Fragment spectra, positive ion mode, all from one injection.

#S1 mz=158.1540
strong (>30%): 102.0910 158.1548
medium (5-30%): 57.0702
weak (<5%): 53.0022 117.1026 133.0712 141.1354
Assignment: Small ions: 102.0910 C5H12NO+, 57.0702 C4H9+. No confident formula. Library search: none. RT 3.7 min.

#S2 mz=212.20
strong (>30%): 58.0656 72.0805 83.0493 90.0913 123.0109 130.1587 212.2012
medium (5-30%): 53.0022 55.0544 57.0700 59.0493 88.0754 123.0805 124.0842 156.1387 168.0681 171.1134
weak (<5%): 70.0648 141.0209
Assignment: Small ions: 156.1387 C9H18NO+, 130.1587 C8H20N+, 90.0913 C4H12NO+, 88.0754 C4H10NO+, 83.0493 C5H7O+, 72.0805 C4H10N+, 59.0493 C3H7O+, 58.0656 C3H8N+, 57.0700 C4H9+, 55.0544 C4H7+. No confident formula. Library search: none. RT 3.7 min.

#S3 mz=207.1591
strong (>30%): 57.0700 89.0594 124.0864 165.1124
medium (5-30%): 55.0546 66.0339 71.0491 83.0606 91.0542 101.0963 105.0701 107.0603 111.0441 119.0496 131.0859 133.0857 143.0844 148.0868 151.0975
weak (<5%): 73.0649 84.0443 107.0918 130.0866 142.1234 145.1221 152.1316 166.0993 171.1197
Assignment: Small ions: 165.1124 C7H17O4+, 151.0975 C7H11N4+, 148.0868 C8H10N3+, 133.0857 C6H13O3+, 124.0864 C6H10N3+, 107.0603 C6H7N2+, 101.0963 C6H13O+, 89.0594 C4H9O2+, 83.0606 C4H7N2+, 66.0339 C4H4N+, 57.0700 C4H9+. Often a marker: 133.0857 (polyethylene glycol unit), 89.0594 (polyethylene glycol unit); isomers are possible. No confident formula. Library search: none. RT 3.7 min.

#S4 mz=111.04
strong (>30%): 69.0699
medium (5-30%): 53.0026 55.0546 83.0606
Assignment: No confident formula. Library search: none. RT 3.7 min.

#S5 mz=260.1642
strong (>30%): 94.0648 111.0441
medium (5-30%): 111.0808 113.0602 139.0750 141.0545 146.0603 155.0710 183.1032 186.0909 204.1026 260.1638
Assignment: Small ions: 113.0602 C6H9O2+, 111.0808 C7H11O+, 111.0441 C6H7O2+, 94.0648 C6H8N+. No confident formula. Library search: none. RT 3.7 min.

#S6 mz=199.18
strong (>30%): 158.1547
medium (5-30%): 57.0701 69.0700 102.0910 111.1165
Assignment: Small ions: 111.1165 C8H15+, 102.0910 C5H12NO+, 69.0700 C5H9+, 57.0701 C4H9+. No confident formula. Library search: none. RT 3.8 min.

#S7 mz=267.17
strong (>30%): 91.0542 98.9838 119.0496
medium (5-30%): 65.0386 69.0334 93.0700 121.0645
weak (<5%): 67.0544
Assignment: Small ions: 121.0645 C8H9O+, 93.0700 C7H9+, 91.0542 C7H7+, 69.0334 C4H5O+, 65.0386 C5H5+. Often a marker: 91.0542 (benzyl or tropylium); isomers are possible. No confident formula. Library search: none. RT 3.7 min.

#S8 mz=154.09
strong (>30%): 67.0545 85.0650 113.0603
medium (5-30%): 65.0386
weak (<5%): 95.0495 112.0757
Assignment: No confident formula. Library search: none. RT 3.7 min.

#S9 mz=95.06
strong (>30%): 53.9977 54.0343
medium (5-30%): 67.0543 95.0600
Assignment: Small ions: 67.0543 C5H7+, 54.0343 C3H4N+. No confident formula. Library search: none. RT 3.7 min.

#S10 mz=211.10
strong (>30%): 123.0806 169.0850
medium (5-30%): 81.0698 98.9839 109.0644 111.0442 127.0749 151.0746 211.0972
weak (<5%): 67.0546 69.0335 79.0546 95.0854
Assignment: Small ions: 81.0698 C6H9+. No confident formula. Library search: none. RT 3.7 min.

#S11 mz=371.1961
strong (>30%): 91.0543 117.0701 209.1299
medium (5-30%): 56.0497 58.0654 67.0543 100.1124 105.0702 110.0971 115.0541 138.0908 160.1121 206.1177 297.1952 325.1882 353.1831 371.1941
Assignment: Small ions: 160.1121 C11H14N+, 117.0701 C9H9+, 115.0541 C9H7+, 105.0702 C8H9+, 100.1124 C6H14N+, 91.0543 C7H7+, 67.0543 C5H7+, 58.0654 C3H8N+, 56.0497 C3H6N+. Often a marker: 91.0543 (benzyl or tropylium); isomers are possible. No confident formula. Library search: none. RT 3.8 min.

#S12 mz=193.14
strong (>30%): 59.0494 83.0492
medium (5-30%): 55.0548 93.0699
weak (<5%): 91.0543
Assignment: No confident formula. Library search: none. RT 3.7 min.

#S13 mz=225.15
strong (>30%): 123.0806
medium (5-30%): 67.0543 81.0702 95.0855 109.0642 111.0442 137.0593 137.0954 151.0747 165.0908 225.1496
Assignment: Small ions: 123.0806 C8H11O+, 111.0442 C6H7O2+, 95.0855 C7H11+, 81.0702 C6H9+, 67.0543 C5H7+. No confident formula. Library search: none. RT 3.7 min.

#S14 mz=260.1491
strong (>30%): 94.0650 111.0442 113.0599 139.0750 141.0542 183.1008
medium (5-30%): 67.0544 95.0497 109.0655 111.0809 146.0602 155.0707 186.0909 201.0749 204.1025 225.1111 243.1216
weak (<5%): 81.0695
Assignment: Small ions: 155.0707 C8H11O3+, 141.0542 C7H9O3+, 113.0599 C6H9O2+, 111.0809 C7H11O+, 111.0442 C6H7O2+, 94.0650 C6H8N+, 67.0544 C5H7+. No confident formula. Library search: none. RT 3.7 min.

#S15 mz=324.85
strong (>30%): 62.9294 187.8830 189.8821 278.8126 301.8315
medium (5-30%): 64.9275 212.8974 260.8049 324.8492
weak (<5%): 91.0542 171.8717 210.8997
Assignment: Reads as inorganic or metal-containing ion. Estimated probability 0.80. RT 3.7 min.

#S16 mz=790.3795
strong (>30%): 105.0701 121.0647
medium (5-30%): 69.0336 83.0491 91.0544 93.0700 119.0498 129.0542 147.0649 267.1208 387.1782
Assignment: Small ions: 129.0542 C6H9O3+, 121.0647 C8H9O+, 105.0701 C8H9+, 93.0700 C7H9+, 91.0544 C7H7+, 83.0491 C5H7O+, 69.0336 C4H5O+. Often a marker: 91.0544 (benzyl or tropylium); isomers are possible. No confident formula. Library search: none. RT 3.8 min.

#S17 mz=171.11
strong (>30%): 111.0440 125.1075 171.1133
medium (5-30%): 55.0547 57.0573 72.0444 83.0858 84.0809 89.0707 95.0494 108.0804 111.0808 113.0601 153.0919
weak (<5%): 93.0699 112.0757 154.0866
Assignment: Small ions: 89.0707 C3H9N2O+. No confident formula. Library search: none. RT 3.7 min.

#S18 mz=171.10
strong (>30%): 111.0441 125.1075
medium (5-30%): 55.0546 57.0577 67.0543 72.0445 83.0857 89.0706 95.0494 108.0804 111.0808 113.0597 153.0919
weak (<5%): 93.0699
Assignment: Small ions: 125.1075 C7H13N2+, 113.0597 C6H9O2+, 111.0808 C7H11O+, 111.0441 C6H7O2+, 108.0804 C7H10N+, 95.0494 C6H7O+, 83.0857 C6H11+, 67.0543 C5H7+, 55.0546 C4H7+. No confident formula. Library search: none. RT 3.7 min.

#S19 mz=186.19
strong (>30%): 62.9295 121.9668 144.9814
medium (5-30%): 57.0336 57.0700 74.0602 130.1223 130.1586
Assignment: No confident formula. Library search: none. RT 3.8 min.

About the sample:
Sample origin: Homo sapiens
Mass spectrometer: Q Exactive
Material: urine
Method: pHILIC, Q Exactive, positive mode MS/MS
Extract: chloroform/methanol/water (1:3:1)
Smoking: ExSmoker
Clinical group: resistant hypertension patients
Study: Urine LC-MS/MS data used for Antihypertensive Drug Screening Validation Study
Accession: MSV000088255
